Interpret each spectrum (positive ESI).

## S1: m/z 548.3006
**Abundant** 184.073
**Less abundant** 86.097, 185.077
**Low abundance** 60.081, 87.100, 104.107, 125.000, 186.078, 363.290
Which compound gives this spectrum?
A weak lead: LPS 20:3, C26H46NO9P, [M+H]+. Estimated probability 0.50. Elutes at 368 s.

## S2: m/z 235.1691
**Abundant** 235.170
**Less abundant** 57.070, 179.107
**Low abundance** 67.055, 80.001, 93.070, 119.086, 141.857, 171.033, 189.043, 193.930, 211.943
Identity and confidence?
Neutral losses: C4H8 to 179.107. [M+H]+ of C15H22O2; best candidate, uncertain: 3,5-Ditert-butyl-4-hydroxybenzaldehyde, CC(C)(C)c1cc(C=O)cc(C(C)(C)C)c1O. Estimated probability 0.55. Elutes at 377 s.
Structure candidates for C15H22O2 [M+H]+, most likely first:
  3,5-Ditert-butyl-4-hydroxybenzaldehyde, CC(C)(C)c1cc(C=O)cc(C(C)(C)C)c1O 0.55
  3,5-Di-tert-butylsalicylaldehyde, CC(C)(C)c1cc(C=O)c(O)c(C(C)(C)C)c1 0.12
  1-(5-tert-butyl-4-methoxy-2,3-dimethylphenyl)ethanone, COc1c(C(C)(C)C)cc(C(C)=O)c(C)c1C 0.04
  other 0.29

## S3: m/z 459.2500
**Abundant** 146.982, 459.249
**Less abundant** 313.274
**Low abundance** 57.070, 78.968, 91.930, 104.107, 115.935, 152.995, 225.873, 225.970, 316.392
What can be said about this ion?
Ion formula probably C21H41NaO7P+. A better scan would help confirm this. Estimated probability 0.68. Elutes at 374 s.
Structure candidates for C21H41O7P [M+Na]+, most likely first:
  C=COP(=O)(O)OCC(O)COC(=O)CCCCCCCCCCCCCCC 0.07
  1-octadecanoylglycerone 3-phosphate, CCCCCCCCCCCCCCCCCC(=O)OCC(=O)COP(=O)(O)O 0.04
  other 0.89

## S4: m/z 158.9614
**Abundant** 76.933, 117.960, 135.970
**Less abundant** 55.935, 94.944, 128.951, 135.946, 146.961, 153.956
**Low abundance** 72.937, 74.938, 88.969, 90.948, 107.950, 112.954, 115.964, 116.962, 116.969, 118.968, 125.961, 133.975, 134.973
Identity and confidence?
Likely inorganic or metal-containing ion. Estimated probability 0.80. Elutes at 368 s.

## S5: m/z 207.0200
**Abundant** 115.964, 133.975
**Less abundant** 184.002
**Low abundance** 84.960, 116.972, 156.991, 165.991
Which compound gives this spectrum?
Likely inorganic or metal-containing ion. A better scan would help confirm this. Estimated probability 0.78. Elutes at 377 s.

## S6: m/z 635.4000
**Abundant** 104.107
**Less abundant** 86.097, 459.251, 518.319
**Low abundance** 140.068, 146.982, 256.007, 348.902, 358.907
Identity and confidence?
By mass alone: 104.107 C5H14NO+, 86.097 C5H12N+. Possible markers: 104.107 (choline). No confident formula. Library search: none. Elutes at 374 s.

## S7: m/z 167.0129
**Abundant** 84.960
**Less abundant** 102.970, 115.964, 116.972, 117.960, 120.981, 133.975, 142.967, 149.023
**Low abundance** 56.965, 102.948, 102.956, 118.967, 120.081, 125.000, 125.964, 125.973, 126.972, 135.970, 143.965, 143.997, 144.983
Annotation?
Likely inorganic or metal-containing ion. Estimated probability 0.80. Elutes at 365 s.

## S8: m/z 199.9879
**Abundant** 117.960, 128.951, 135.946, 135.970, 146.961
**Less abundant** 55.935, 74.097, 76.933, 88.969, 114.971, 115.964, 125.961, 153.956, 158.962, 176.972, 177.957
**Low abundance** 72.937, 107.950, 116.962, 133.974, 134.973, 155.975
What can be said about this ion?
Likely inorganic or metal-containing ion. Estimated probability 0.80. Elutes at 369 s.

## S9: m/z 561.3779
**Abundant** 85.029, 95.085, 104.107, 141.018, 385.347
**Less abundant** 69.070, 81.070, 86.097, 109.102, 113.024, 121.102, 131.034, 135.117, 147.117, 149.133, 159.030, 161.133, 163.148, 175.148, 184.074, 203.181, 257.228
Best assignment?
Neutral losses: C6H8O6 to 385.347. By mass alone: 104.107 C5H14NO+, 95.085 C7H11+, 85.029 C4H5O2+. Possible markers: 104.107 (choline). No confident formula. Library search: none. Elutes at 371 s.

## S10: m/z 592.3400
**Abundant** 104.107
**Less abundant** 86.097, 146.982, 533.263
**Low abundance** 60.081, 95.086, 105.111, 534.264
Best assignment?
Likely the lipid LPC 22:5 (C30H52NO7P, [M+Na]+). Estimated probability 0.89. Elutes at 369 s.

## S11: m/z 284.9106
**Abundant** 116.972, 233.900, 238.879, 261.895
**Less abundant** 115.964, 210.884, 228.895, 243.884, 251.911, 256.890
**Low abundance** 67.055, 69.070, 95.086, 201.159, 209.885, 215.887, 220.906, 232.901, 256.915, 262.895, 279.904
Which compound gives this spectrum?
Likely inorganic or metal-containing ion. Estimated probability 0.80. Elutes at 377 s.

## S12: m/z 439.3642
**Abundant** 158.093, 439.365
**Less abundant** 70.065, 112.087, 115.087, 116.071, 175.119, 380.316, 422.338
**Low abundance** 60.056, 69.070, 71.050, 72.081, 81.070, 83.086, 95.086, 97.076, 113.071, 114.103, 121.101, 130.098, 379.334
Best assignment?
Neutral losses: NH3 to 422.338. A weak lead: FA 18:1 amide of arginine, C24H46N4O3, [M+H]+. Estimated probability 0.53. Elutes at 365 s.

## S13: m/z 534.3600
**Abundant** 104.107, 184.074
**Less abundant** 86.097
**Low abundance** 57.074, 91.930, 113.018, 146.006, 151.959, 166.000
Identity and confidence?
By mass alone: 104.107 C5H14NO+, 86.097 C5H12N+. Possible markers: 104.107 (choline). No confident formula. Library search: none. Elutes at 377 s.

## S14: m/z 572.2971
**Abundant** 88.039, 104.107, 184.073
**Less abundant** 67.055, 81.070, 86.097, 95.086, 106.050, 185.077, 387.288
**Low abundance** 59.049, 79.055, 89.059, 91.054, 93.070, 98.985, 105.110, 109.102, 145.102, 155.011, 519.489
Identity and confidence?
A weak lead: LPS 22:5, C28H46NO9P, [M+H]+. Estimated probability 0.64. Elutes at 375 s.

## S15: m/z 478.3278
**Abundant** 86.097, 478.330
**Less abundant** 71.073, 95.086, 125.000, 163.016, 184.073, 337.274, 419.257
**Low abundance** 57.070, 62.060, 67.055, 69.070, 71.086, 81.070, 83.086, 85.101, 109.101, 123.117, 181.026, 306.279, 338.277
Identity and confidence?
Likely the lipid LPC 16:0 (C24H50NO7P, [M+H-H2O]+). Estimated probability 0.80. Elutes at 371 s.

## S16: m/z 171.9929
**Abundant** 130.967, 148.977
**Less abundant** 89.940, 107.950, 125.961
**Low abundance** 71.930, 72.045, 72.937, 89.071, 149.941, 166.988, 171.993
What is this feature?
Likely inorganic or metal-containing ion. Estimated probability 0.80. Elutes at 376 s.

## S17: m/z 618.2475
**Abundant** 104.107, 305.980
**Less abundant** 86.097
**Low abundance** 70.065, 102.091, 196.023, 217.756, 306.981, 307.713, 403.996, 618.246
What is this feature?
By mass alone: 104.107 C5H14NO+, 102.091 C5H12NO+, 86.097 C5H12N+. Possible markers: 104.107 (choline), 86.097 (leucine or isoleucine immonium). Formula candidates: C30H40N3O9S+ (score 0.11, explains 89%). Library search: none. Elutes at 366 s.

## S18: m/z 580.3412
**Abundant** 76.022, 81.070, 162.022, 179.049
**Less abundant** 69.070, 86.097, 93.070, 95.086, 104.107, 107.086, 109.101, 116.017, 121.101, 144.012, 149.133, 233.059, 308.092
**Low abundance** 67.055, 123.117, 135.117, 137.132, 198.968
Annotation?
Tentatively CC(C)=CCCC(C)=CCCC(C)=CCCC(C)=CCSCC(NC(=O)CCC(N)C(=O)O)C(=O)NCC(=O)O or a related isomer (C30H49N3O6S, [M+H]+). Estimated probability 0.53. Elutes at 364 s.
Structure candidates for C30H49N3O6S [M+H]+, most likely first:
  CC(C)=CCCC(C)=CCCC(C)=CCCC(C)=CCSCC(NC(=O)CCC(N)C(=O)O)C(=O)NCC(=O)O 0.53
  CC(C)=CCCC(C)=CCCC(C)=CCCC(C)=CCNC(CCC(=O)NC(CS)C(=O)NCC(=O)O)C(=O)O 0.08
  other 0.39

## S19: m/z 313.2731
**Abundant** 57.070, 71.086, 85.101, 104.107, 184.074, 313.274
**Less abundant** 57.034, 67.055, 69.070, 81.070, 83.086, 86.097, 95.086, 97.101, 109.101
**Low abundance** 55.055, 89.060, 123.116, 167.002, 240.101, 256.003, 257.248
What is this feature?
By mass alone: 104.107 C5H14NO+, 71.086 C5H11+, 57.070 C4H9+. Possible markers: 104.107 (choline). No confident formula. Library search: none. Elutes at 362 s.

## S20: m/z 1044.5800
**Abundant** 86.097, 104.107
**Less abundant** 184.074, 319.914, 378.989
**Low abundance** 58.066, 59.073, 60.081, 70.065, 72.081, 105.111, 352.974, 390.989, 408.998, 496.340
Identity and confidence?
By mass alone: 104.107 C5H14NO+, 86.097 C5H12N+. Possible markers: 104.107 (choline). No confident formula. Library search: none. Elutes at 373 s.

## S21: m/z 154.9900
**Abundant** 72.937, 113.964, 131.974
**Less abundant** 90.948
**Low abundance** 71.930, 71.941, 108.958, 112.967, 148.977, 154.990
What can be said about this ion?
Likely inorganic or metal-containing ion. Estimated probability 0.80. Elutes at 363 s.

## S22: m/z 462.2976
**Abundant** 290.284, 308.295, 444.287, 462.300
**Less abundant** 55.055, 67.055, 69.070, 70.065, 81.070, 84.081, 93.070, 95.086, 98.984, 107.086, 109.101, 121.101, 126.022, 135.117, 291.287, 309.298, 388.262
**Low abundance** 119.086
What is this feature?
Neutral losses: H2O to 444.287. Likely the lipid LPE O-18:3 (C23H44NO6P, [M+H]+). Estimated probability 0.85. Elutes at 367 s.

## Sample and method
Organism or sample type: Mus musculus
Mass spectrometer: Q Exactive
Extract: methanol-water (1:1)
Material: jejunum
Method: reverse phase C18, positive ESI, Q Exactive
Study: ABX 3D Mouse Plates 1-16
MassIVE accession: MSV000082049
